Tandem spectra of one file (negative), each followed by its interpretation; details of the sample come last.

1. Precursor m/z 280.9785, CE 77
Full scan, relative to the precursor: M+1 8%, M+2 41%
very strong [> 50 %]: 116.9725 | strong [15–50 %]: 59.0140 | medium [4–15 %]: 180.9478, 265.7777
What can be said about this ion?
Likely inorganic or metal-containing ion. Observed at 8.8 min.

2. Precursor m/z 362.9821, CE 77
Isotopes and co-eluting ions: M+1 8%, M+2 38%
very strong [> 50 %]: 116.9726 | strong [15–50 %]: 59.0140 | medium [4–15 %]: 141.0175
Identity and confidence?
Reads as salt cluster ion (C8H12O8ClNa4-). Observed at 8.8 min.

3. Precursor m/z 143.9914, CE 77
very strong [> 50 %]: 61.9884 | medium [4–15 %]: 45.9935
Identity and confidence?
Reads as salt cluster ion (C2H3NO5Na-). Observed at 8.8 min.

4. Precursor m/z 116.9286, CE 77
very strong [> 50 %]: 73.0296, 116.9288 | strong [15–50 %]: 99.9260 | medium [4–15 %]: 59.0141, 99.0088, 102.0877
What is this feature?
No confident match or formula. The spectrum may be mixed. Observed at 8.8 min.

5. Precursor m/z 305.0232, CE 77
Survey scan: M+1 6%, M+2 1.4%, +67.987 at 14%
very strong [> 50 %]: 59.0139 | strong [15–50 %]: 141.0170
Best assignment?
Reads as salt cluster ion (C8H12O8Na3-). Observed at 8.8 min.

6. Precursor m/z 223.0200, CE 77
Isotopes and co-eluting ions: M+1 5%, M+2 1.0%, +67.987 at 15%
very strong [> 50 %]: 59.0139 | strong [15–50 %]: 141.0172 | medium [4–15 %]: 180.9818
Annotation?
Reads as salt cluster ion (C6H9O6Na2-). Observed at 8.8 min.

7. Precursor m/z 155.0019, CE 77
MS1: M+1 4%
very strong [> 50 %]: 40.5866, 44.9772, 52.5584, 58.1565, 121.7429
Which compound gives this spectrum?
Ion formula probably C3H7O5S-. A better scan would help confirm this. Some main peaks are unassigned, so the spectrum may be mixed. Observed at 8.8 min.

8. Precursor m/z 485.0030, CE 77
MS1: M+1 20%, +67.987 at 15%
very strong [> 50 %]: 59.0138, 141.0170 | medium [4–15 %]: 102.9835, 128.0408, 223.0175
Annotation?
Reads as salt cluster ion (C12H18O12Na4K-). Observed at 8.8 min.

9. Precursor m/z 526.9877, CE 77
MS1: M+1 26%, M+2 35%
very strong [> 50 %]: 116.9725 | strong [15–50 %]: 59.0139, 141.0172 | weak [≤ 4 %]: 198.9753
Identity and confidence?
Likely inorganic or metal-containing ion. Observed at 8.8 min.

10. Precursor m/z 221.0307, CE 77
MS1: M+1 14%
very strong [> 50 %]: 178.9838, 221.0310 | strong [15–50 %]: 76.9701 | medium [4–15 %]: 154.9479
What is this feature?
Likely inorganic or metal-containing ion. Observed at 8.8 min.

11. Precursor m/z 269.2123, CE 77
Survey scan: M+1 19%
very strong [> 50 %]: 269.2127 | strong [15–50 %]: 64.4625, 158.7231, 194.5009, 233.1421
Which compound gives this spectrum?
Ion formula probably C16H29O3-. A better scan would help confirm this. Observed at 8.8 min.

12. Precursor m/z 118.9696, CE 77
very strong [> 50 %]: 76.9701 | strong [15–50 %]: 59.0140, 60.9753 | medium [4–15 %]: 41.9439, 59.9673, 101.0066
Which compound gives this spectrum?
Likely inorganic or metal-containing ion. Observed at 8.8 min.

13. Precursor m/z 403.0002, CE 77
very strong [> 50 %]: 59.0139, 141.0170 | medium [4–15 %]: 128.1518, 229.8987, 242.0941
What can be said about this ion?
Reads as salt cluster ion (C8H15O12PNa3-). Observed at 8.8 min.

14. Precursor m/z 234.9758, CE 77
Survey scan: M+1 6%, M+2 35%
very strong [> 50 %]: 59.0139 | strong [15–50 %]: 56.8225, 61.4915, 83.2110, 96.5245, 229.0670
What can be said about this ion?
Likely inorganic or metal-containing ion. A better scan would help confirm this. Observed at 8.8 min.

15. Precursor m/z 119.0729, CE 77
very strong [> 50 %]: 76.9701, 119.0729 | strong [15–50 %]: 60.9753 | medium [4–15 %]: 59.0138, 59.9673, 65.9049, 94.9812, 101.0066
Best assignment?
Likely inorganic or metal-containing ion. The spectrum may be mixed. Observed at 8.8 min.

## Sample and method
Acquired on: Thermo Orbitrap Exploris 240
Run type: pooled QC
This injection: material: Bacterial cells
Project: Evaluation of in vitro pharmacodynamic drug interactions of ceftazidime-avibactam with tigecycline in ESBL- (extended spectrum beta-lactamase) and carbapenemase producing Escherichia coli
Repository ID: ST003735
